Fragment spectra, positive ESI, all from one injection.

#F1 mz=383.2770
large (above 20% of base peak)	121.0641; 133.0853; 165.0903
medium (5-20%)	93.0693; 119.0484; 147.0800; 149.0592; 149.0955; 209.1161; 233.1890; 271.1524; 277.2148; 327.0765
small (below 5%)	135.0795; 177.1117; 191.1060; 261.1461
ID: Fragment formulas: 271.1524 C14H23O5+, 233.1890 C16H25O+, 209.1161 C12H17O3+, 165.0903 C10H13O2+, 149.0592 C9H9O2+, 121.0641 C8H9O+. Likely Triton X-45(n=4), CC(C)(C)CC(C)(C)c1ccc(OCCOCCOCCOCCO)cc1 (C22H38O5, [M+H]+). Likely class: Benzene and substituted derivatives. Confidence 0.75. Observed at 13.9 min.
Candidates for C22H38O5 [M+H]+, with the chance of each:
  75% Triton X-45(n=4), CC(C)(C)CC(C)(C)c1ccc(OCCOCCOCCOCCO)cc1
  25% none of these

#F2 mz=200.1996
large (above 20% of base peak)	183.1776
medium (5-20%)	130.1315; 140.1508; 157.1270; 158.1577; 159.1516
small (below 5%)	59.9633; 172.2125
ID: The ion is C12H26NO+. Observed at 13.5 min.

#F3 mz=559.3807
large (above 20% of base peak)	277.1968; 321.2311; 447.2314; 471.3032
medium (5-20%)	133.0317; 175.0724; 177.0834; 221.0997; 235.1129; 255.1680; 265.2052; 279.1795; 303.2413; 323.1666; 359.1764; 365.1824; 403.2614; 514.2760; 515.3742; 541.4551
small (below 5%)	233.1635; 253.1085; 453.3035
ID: The ion is C30H55O9+. A better scan would help confirm this. Much of the strong signal is not assigned to this ion. Observed at 13.6 min.

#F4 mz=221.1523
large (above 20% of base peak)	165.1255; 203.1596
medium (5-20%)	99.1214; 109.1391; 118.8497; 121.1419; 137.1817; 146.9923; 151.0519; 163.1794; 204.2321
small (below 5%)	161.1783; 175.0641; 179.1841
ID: The ion is C14H21O2+. A better scan would help confirm this. Much of the strong signal is not assigned to this ion. Observed at 13.4 min.

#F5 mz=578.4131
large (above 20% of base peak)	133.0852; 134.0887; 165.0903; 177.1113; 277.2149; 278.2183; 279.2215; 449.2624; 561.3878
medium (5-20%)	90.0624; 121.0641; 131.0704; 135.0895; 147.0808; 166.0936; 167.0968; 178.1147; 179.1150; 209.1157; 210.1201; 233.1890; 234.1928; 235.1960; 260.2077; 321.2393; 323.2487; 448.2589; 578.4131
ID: Losses from the precursor: NH3 to 561.3878. Formula candidates: C32H56N3O6+ 0.74. Assuming C32H56N3O6+: main product ions: 561.3878 C32H53N2O6+, 277.2149 C18H29O2+. Observed at 13.6 min.

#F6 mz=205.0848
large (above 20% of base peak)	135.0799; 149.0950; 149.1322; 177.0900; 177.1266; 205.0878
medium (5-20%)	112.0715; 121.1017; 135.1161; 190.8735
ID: Losses from the precursor: CO to 177.0900. Peaks explained: 177.0900 C11H13O2+, 149.0950 C10H13O+, 135.0799 C9H11O+. Best ion formula, uncertain: C12H13O3+. Observed at 14.2 min.

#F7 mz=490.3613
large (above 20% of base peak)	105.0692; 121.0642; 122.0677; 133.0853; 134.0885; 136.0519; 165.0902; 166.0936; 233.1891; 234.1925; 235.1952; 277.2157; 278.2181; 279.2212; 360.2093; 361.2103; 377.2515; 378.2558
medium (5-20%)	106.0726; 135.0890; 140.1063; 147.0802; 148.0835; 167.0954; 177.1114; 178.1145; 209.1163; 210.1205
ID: Low-mass fragments fit 140.1063 C8H14NO+, 133.0853 C6H13O3+, 121.0642 C8H9O+, 105.0692 C8H9+. Possible markers: 133.0853 (polyethylene glycol unit). Observed at 14.1 min.

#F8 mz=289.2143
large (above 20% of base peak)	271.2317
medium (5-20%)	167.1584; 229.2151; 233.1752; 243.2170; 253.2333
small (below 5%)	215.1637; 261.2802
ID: The ion is C19H29O2+. A better scan would help confirm this. Much of the strong signal is not assigned to this ion. Observed at 13.9 min.

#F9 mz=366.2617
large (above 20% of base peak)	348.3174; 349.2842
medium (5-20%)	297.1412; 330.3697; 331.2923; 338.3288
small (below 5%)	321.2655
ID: Best ion formula, uncertain: C21H36NO4+. Much of the strong signal is not assigned to this ion. Observed at 14.2 min.

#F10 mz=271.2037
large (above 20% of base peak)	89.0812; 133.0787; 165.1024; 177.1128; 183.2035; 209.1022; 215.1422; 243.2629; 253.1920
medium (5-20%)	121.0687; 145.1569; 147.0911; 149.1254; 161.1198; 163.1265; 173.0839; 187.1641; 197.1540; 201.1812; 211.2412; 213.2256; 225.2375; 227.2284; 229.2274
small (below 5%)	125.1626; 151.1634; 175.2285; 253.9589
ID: Losses from the precursor: C4H8 to 215.1422. Observed at 13.9 min.

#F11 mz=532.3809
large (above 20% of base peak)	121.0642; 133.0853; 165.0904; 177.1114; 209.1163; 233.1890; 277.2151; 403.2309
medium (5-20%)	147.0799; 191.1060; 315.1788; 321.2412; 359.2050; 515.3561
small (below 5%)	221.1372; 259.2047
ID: Losses from the precursor: NH3 to 515.3561. Peaks explained: 403.2309 C20H35O8+, 277.2151 C18H29O2+, 233.1890 C16H25O+, 165.0904 C10H13O2+. Likely CC(C)(C)CC(C)(C)c1ccc(OCCOCCOCCOCCOCCOCCOCCO)cc1 (C28H50O8, [M+NH4]+). Likely class: Benzene and substituted derivatives. Confidence 0.74. Observed at 13.8 min.
Candidates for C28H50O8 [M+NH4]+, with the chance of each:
  74% CC(C)(C)CC(C)(C)c1ccc(OCCOCCOCCOCCOCCOCCOCCO)cc1
  26% none of these

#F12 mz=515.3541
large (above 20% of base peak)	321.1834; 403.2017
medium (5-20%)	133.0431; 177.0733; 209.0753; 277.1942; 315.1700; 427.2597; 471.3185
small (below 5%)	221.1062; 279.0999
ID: The ion is C28H51O8+. A better scan would help confirm this. Much of the strong signal is not assigned to this ion. Observed at 13.9 min.

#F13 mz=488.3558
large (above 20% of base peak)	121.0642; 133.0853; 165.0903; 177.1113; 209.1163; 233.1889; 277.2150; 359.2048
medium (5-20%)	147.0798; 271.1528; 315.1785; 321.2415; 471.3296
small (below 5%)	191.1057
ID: Losses from the precursor: NH3 to 471.3296. Main product ions: 359.2048 C18H31O7+, 165.0903 C10H13O2+, 121.0642 C8H9O+. Likely CC(C)(C)CC(C)(C)c1ccc(OCCOCCOCCOCCOCCOCCO)cc1 (C26H46O7, [M+NH4]+). Likely class: Benzene and substituted derivatives. Confidence 0.73. Observed at 13.5 min.
Candidates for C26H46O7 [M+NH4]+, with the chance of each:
  73% CC(C)(C)CC(C)(C)c1ccc(OCCOCCOCCOCCOCCOCCO)cc1
  27% none of these

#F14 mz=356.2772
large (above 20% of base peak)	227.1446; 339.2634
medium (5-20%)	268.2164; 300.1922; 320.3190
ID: The ion is C20H38NO4+. A better scan would help confirm this. Much of the strong signal is not assigned to this ion. Observed at 14.1 min.

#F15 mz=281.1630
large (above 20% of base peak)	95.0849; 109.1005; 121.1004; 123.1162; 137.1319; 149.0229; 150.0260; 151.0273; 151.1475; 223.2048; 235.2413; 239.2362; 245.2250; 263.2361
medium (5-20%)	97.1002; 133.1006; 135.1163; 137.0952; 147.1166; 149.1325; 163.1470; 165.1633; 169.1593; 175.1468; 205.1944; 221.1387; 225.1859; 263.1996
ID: Low-mass fragments fit 151.1475 C11H19+, 137.1319 C10H17+, 135.1163 C10H15+, 123.1162 C9H15+, 121.1004 C9H13+, 109.1005 C8H13+, 97.1002 C7H13+, 95.0849 C7H11+. Observed at 14.1 min.

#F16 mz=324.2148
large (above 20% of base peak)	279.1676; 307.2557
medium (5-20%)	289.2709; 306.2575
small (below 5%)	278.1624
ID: Best ion formula, uncertain: C18H30NO4+. A better scan would help confirm this. Much of the strong signal is not assigned to this ion. Observed at 14.0 min.

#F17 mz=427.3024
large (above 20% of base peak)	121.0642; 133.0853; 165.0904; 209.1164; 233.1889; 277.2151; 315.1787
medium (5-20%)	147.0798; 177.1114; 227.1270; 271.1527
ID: Peaks explained: 315.1787 C16H27O6+, 165.0904 C10H13O2+, 121.0642 C8H9O+. [M+H]+ of C24H42O6; best candidate, uncertain: CC(C)(C)CC(C)(C)c1ccc(OCCOCCOCCOCCOCCO)cc1. Likely class: Benzene and substituted derivatives. Confidence 0.69. Observed at 13.7 min.
Candidates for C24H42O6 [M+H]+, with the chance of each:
  69% CC(C)(C)CC(C)(C)c1ccc(OCCOCCOCCOCCOCCO)cc1
  4% CCCCCC(C)(C)c1ccc(OCCOCCOCCOCCOCCO)cc1
  27% none of these

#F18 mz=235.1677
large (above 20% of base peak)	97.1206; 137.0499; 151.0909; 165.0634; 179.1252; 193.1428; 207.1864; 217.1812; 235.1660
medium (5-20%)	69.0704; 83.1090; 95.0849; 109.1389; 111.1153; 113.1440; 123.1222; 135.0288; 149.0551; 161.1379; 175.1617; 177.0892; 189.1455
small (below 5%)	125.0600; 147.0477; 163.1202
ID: Main product ions: 125.0600 C7H9O2+, 111.1153 C8H15+, 95.0849 C7H11+, 69.0704 C5H9+. Best ion formula, uncertain: C15H23O2+. Much of the strong signal is not assigned to this ion. Observed at 13.8 min.

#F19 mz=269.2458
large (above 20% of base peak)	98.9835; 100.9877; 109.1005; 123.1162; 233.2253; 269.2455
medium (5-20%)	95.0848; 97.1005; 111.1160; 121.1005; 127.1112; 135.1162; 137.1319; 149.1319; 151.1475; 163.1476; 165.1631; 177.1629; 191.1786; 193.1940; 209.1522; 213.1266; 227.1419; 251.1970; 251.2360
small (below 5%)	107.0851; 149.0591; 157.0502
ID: Losses from the precursor: H2O to 251.2360, 2 H2O to 233.2253. The ion is C17H33O2+. Confidence 0.98. Observed at 13.8 min.

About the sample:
Organism or sample type: Homo sapiens
Mass spectrometer: LTQ Orbitrap Velos
Extract: MPLEx chloroform phase (lipids)
Treatment: mock infection
Method: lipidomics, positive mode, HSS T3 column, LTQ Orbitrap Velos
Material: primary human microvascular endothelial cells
Time: 12 h
Study: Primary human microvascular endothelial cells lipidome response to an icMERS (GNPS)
